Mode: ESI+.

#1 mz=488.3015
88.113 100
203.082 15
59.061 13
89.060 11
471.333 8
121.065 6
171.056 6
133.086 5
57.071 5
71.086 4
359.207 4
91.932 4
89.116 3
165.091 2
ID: By mass alone: 89.060 C4H9O2+, 88.113 C5H14N+, 59.061 C2H7N2+. Formula: undetermined. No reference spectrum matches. Eluted at 3.1 min.

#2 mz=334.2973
334.296 100 C18H40NO4+ (precursor)
272.259 40 C16H34NO2+ loss of C2H6O2
59.061 36
97.066 25 C6H9O+
113.060 18 C6H9O2+
118.087 15 C5H12NO2+
99.045 12 C5H7O2+
228.233 12 C14H30NO+
101.061 10 C5H9O2+
109.065 10 C7H9O+
69.071 10 C5H9+
70.066 10 C4H8N+
147.081 9
111.045 9 C6H7O2+
ID: Best ion formula, uncertain: C18H40NO4+. This scan alone may not settle the call. Eluted at 1.9 min.

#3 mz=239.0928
198.186 100
179.071 51 C10H11O3+ loss of C2H4O2
197.081 51 C10H13O4+ loss of C2H2O
193.087 34 C11H13O3+ loss of CH2O2
221.081 32 C12H13O4+ loss of H2O
158.060 20
239.091 18 C12H15O5+ (precursor)
102.128 17
156.139 14
89.061 13 C4H9O2+
177.091 13 C11H13O2+ loss of CH2O3
195.102 10 C11H15O3+ loss of CO2
123.081 8 C8H11O+
98.097 8
ID: C12H15O5+; most likely C12H14O5 as [M+H]+. No structure assigned. Eluted at 1.9 min.

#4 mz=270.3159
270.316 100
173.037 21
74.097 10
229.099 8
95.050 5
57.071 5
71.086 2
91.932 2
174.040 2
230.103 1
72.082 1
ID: The ion is C18H40N+. Possibly formed in the source. Eluted at 2.9 min.

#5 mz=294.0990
158.061 100 C10H8NO+
174.055 69 C10H8NO2+
202.051 37 C11H8NO3+ loss of C3H8O3
160.076 35 C10H10NO+
97.006 34
216.066 29 C12H10NO3+ loss of C2H6O3
261.088 27
244.061 25 C13H10NO4+ loss of CH6O2
215.084 24
234.077 24 C12H12NO4+ loss of C2H4O2
230.045 24 C12H8NO4+ loss of C2H8O2
186.055 23 C11H8NO2+
188.071 21 C11H10NO2+
156.045 20 C10H6NO+
ID: Best ion formula, uncertain: C14H16NO6+. Eluted at 1.9 min.

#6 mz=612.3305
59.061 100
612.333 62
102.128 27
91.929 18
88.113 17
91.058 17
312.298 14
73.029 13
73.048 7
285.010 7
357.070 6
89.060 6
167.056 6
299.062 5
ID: By mass alone: 102.128 C6H16N+, 89.060 C4H9O2+, 88.113 C5H14N+, 73.029 C3H5O2+, 59.061 C2H7N2+. Formula: undetermined. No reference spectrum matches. Eluted at 6.5 min.

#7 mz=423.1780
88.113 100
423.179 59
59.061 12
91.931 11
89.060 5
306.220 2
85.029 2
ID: The ion is C23H28NaO6+. This ion alone may not settle the call. Much of the strong signal is not assigned to this ion. Eluted at 3.1 min.

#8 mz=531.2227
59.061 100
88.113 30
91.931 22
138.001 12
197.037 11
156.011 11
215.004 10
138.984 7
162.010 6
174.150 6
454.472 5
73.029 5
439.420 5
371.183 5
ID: By mass alone: 88.113 C5H14N+, 73.029 C3H5O2+, 59.061 C2H7N2+. Formula: undetermined. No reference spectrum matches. Eluted at 6.0 min.

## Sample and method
Organism: Homo sapiens
MS platform: Q-Exactive
Preparation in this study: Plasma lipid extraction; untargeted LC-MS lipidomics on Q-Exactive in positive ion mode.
Method: positive mode LC-MS, Q-Exactive
Material: plasma
Clinical group: normal control
Data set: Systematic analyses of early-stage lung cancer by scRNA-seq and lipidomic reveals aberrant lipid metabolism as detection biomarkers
